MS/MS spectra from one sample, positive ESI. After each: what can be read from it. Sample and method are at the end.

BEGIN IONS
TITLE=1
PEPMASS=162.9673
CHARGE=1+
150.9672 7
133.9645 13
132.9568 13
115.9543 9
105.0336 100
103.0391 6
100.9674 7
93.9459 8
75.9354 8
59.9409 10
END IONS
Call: Reads as inorganic or metal-containing ion. (p = 0.80). Retention time: 15 s.

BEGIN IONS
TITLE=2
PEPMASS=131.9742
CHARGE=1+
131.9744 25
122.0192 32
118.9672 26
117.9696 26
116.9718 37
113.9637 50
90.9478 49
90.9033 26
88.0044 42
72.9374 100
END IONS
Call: Reads as iron adduct ion (FeC2H6NO2+). (p = 0.97). Retention time: 18 s.

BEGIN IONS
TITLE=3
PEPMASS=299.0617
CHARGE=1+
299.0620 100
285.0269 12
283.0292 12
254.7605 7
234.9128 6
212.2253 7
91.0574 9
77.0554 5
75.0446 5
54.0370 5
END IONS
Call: Reads as metal adduct ion. A better scan would help confirm this. (p = 0.73). Retention time: 149 s.

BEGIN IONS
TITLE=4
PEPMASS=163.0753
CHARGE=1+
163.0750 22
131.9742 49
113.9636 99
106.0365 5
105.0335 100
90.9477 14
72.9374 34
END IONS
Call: The ion is C10H11O2+. Much of the strong signal is not assigned to this ion. Retention time: 158 s.

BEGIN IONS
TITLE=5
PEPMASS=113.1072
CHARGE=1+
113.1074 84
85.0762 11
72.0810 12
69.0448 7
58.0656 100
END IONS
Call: Ion C6H13N2+, likely [M+H]+ of C6H12N2; structure open. (p = 0.80). Retention time: 337 s.
Peak assignments: 58.0656 C3H8N+ loss of C3H5N; 69.0448 C3H5N2+ loss of C3H8; 72.0810 C4H10N+ loss of C2H3N; 85.0762 C4H9N2+ loss of C2H4; 113.1074 C6H13N2+ precursor
Structure candidates for C6H13N2 [M]+, most likely first: cyanomethyl-ethyl-dimethylazanium, CC[N+](C)(C)CC#N, p=15%; not listed, p=85%

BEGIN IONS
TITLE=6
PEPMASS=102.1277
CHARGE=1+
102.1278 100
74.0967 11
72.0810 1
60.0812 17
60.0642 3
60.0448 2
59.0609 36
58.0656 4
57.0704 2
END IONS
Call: Ion C6H16N+, likely [M+H]+ of C6H15N; structure open. Retention time: 350 s.

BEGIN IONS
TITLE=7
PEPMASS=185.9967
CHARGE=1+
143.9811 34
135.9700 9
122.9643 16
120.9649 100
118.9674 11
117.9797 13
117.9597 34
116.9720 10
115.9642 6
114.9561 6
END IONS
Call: Reads as inorganic or metal-containing ion. (p = 0.80). Retention time: 365 s.

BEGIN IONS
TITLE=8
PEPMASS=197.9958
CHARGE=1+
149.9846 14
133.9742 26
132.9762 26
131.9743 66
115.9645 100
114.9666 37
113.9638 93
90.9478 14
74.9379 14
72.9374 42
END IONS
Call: Reads as inorganic or metal-containing ion. (p = 0.80). Retention time: 374 s.

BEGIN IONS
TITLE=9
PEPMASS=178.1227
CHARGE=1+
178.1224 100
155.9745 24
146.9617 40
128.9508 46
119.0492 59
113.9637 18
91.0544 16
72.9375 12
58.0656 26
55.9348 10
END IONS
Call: The ion is C11H16NO+. Retention time: 616 s.

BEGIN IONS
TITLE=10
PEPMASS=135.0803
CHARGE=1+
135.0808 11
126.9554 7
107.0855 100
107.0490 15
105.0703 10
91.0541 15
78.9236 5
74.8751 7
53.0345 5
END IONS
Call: Ion C9H11O+, likely [M+H]+ of C9H10O; structure open. Likely class: Benzene and substituted derivatives. (p = 0.86). Retention time: 625 s.
Peak assignments: 91.0541 C7H7+ loss of C2H4O; 105.0703 C8H9+ loss of CH2O; 107.0490 C7H7O+ loss of C2H4; 107.0855 C8H11+ loss of CO; 135.0808 C9H11O+ precursor
Structure candidates for C9H10O [M+H]+, most likely first: 3,4-Dimethylbenzaldehyde, Cc1ccc(C=O)cc1C, p=15%; 2,4-Dimethylbenzaldehyde, Cc1ccc(C=O)c(C)c1, p=7%; 3,5-Dimethylbenzaldehyde, Cc1cc(C)cc(C=O)c1, p=4%; not listed, p=74%

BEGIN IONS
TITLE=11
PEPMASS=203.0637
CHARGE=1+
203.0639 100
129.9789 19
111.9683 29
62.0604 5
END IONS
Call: Best ion formula, uncertain: C11H11N2S+. Retention time: 635 s.

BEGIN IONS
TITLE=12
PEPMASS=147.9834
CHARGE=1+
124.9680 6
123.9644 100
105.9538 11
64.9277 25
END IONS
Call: Reads as inorganic or metal-containing ion. (p = 0.80). Retention time: 775 s.

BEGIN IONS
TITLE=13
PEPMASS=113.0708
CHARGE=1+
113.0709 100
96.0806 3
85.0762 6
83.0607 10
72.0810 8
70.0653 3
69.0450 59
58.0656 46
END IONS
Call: Ion C5H9N2O+, likely [M+H]+ of C5H8N2O; structure open. (p = 0.72). Retention time: 829 s.
Peak assignments: 58.0656 C3H8N+ loss of C2HNO; 69.0450 C3H5N2+ loss of C2H4O; 70.0653 C4H8N+ loss of HNCO; 83.0607 C4H7N2+ loss of CH2O; 85.0762 C4H9N2+ loss of CO; 113.0709 C5H9N2O+ precursor

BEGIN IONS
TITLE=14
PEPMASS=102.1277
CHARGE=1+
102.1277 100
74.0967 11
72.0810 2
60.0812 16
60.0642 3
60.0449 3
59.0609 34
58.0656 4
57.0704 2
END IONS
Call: Ion C6H16N+, likely [M+H]+ of C6H15N; structure open. Retention time: 830 s.

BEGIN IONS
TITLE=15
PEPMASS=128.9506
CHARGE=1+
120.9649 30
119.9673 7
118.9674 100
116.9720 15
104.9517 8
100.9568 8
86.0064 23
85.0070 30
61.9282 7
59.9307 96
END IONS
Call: Reads as inorganic or metal-containing ion. (p = 0.80). Retention time: 845 s.

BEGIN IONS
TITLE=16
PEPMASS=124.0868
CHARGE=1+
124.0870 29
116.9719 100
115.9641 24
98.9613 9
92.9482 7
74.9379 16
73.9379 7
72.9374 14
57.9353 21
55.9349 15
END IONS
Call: Reads as inorganic or metal-containing ion. (p = 0.80). Retention time: 846 s.

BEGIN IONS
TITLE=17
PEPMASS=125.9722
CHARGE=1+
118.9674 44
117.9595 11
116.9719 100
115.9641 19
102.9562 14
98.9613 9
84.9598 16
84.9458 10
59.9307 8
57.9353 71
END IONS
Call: Reads as inorganic or metal-containing ion. (p = 0.80). Retention time: 849 s.

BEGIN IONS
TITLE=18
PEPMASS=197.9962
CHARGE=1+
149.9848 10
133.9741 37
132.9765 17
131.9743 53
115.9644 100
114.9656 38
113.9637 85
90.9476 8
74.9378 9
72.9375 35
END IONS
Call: Reads as inorganic or metal-containing ion. (p = 0.80). Retention time: 851 s.

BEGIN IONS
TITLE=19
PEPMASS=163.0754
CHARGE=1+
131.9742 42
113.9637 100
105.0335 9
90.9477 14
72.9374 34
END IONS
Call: The ion is C10H11O2+. Much of the strong signal is not assigned to this ion. Retention time: 857 s.

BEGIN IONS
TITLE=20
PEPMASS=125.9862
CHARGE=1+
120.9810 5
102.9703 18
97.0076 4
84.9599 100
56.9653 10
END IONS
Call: Reads as calcium adduct ion (CaC3H4NO2+). (p = 0.65). Retention time: 912 s.

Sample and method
Mass spectrometer: Q Exactive
Study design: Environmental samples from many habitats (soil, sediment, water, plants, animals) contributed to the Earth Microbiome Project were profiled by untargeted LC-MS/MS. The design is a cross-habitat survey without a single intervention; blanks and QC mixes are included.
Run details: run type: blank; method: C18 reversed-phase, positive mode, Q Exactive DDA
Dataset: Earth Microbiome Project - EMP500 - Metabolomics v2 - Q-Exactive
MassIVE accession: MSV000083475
